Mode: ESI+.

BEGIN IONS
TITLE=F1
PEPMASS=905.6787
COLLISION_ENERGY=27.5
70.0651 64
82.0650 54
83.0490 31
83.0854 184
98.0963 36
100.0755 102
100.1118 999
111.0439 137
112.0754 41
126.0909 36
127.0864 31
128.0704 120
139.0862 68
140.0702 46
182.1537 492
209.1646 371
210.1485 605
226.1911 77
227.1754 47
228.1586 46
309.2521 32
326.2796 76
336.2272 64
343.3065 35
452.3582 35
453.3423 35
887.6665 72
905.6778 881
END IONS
Ion C48H89N8O8+, likely [M+H]+ of C48H88N8O8; structure open. Confidence 0.78.
Chance of each structure for C48H88N8O8 [M+H]+: O=C1CCCCC(=O)NCCCCCCNC(=O)CCCCC(=O)NCCCCCCNC(=O)CCCCC(=O)NCCCCCCNC(=O)CCCCC(=O)NCCCCCCN1, p=0.43 | not listed, p=0.57

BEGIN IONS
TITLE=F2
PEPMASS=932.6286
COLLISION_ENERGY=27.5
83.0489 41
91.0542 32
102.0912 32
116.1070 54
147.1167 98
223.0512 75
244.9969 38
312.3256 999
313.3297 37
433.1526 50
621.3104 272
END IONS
Low-mass fragments fit 147.1167 C11H15+, 116.1070 C6H14NO+. No confident formula. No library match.

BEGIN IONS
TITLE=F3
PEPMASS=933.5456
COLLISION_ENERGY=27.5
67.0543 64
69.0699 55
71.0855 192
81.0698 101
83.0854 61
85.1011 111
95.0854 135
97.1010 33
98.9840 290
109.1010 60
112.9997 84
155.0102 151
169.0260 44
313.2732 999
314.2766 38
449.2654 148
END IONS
Low-mass fragments fit 95.0854 C7H11+, 85.1011 C6H13+, 81.0698 C6H9+, 71.0855 C5H11+, 67.0543 C5H7+. No confident formula. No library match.

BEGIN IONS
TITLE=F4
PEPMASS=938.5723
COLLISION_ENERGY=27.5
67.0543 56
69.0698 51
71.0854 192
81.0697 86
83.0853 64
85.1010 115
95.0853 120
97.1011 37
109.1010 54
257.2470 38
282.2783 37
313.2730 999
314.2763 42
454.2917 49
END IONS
Low-mass fragments fit 95.0853 C7H11+, 85.1010 C6H13+, 83.0853 C6H11+, 81.0697 C6H9+, 71.0854 C5H11+. No confident formula. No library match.

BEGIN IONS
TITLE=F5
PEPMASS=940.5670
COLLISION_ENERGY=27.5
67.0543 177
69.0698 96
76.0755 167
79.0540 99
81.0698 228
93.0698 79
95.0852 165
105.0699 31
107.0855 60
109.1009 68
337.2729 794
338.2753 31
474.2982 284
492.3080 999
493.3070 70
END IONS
Low-mass fragments fit 95.0852 C7H11+, 81.0698 C6H9+, 79.0540 C6H7+, 76.0755 C3H10NO+, 67.0543 C5H7+. No confident formula. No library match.

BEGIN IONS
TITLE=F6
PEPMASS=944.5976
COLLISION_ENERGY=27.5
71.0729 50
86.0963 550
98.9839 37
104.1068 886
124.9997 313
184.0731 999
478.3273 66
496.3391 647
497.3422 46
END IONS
Low-mass fragments fit 104.1068 C5H14NO+, 86.0963 C5H12N+. No confident formula. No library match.

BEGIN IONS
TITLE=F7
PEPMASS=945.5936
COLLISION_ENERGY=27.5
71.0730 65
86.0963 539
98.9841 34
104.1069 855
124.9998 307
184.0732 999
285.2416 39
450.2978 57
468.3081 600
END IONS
Low-mass fragments fit 104.1069 C5H14NO+, 86.0963 C5H12N+. No confident formula. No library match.

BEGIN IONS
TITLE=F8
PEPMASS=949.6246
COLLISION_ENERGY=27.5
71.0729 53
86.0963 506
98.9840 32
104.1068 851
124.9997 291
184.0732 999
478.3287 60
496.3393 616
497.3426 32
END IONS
Low-mass fragments fit 104.1068 C5H14NO+, 86.0963 C5H12N+. No confident formula. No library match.

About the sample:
Source given for the study: Triticum aestivum
Mass spectrometer: Q Exactive
Project: Reference metabolome of Triticum aestivum, several tissues, redundant spectra removed
